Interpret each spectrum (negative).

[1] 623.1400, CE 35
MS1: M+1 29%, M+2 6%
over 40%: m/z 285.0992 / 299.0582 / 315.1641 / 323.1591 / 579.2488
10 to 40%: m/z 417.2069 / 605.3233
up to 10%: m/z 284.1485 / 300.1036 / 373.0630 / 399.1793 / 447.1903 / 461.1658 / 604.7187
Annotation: Ion formula probably C31H27O14-. A better scan would help confirm this. Some main peaks are unassigned, so the spectrum may be mixed. Eluted at 55.2 min.

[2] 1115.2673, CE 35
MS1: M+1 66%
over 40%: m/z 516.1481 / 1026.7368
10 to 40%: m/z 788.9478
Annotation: Ion formula probably C54H51O26-. (p = 0.64). Eluted at 56.7 min.
Annotated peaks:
- m/z 516.1481 C22H28O14-•

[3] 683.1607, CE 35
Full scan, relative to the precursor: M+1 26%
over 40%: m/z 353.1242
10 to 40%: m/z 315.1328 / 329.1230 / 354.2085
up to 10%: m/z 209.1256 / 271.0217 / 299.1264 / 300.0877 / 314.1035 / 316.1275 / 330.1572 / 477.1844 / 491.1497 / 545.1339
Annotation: Ion formula probably C33H31O16-. A better scan would help confirm this. (p = 0.69). Eluted at 55.0 min.
Annotated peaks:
- m/z 353.1242 C17H21O8-
- m/z 329.1230 C15H21O8-

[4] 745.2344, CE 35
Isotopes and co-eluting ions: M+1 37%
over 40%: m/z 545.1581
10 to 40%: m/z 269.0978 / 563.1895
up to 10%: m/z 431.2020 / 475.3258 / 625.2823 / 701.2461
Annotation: Ranked ion formulas (unconfirmed): C28H47N2O17P2- (93% of fragment height). Eluted at 55.6 min.

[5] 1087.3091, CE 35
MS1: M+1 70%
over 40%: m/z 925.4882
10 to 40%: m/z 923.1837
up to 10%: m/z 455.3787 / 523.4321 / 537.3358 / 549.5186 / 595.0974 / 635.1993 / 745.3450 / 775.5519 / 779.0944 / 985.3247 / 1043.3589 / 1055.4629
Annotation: Ion formula probably C54H55O24-. A better scan would help confirm this. Some main peaks are unassigned, so the spectrum may be mixed. Eluted at 56.3 min.

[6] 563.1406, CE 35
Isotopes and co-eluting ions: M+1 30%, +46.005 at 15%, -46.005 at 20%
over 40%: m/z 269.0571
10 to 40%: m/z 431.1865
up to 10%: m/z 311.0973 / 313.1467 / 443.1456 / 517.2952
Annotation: Ion formula probably C26H27O14-. A better scan would help confirm this. Some main peaks are unassigned, so the spectrum may be mixed. Eluted at 55.3 min.

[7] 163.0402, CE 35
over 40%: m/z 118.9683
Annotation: Ion formula probably C9H7O3-. Some main peaks are unassigned, so the spectrum may be mixed. The spectrum may be mixed. Eluted at 55.9 min.

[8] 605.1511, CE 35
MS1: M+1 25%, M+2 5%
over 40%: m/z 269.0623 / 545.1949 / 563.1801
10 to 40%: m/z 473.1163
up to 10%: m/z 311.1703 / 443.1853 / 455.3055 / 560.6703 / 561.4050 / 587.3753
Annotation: The ion is C28H29O15-. A better scan would help confirm this. Some main peaks are unassigned, so the spectrum may be mixed. Eluted at 55.2 min.

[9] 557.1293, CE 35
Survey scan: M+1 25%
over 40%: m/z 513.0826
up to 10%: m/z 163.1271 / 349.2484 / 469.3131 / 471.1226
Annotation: Ranked ion formulas (unconfirmed): C35H20F3N2S- (80% of fragment height). Eluted at 56.1 min.

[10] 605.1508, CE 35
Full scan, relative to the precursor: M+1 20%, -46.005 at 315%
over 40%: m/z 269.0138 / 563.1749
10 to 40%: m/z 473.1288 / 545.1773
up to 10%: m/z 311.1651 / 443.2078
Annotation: Ion formula probably C28H29O15-. A better scan would help confirm this. Eluted at 56.0 min.

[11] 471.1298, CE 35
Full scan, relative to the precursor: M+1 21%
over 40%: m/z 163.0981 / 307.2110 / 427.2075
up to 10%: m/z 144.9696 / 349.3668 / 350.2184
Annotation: The ion is C24H23O10-. A better scan would help confirm this. Some main peaks are unassigned, so the spectrum may be mixed. Eluted at 55.9 min.

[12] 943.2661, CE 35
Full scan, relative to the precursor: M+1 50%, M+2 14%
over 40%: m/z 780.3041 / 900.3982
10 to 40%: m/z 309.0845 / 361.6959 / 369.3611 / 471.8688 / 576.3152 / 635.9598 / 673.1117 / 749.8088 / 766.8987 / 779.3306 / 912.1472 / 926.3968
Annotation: Ion formula probably C48H47O20-. A better scan would help confirm this. Some main peaks are unassigned, so the spectrum may be mixed. Eluted at 56.1 min.

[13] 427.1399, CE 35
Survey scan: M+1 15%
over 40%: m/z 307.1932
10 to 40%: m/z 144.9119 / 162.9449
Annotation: The ion is C23H23O8-. A better scan would help confirm this. Some main peaks are unassigned, so the spectrum may be mixed. Eluted at 56.0 min.

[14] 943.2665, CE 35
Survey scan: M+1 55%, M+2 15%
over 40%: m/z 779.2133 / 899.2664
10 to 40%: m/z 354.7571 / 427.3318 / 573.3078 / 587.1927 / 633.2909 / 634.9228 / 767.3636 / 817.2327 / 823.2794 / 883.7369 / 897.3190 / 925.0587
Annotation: Ion formula probably C48H47O20-. A better scan would help confirm this. Eluted at 55.0 min.

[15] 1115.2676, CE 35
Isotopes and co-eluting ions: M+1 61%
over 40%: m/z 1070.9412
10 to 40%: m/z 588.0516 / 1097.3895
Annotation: Ion formula probably C54H51O26-. Some main peaks are unassigned, so the spectrum may be mixed. Eluted at 56.7 min.

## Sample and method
Listed for the study as a whole: Petroselinum crispum, blank sample
Instrument: LTQ-FT (Thermo Fisher Scientific)
Sample metadata: organism: Petroselinum crispum; tissue: shoot; cultivar: Paramount; treatment: greenhouse grown
Data set: LC-MS analysis of parsley
Repository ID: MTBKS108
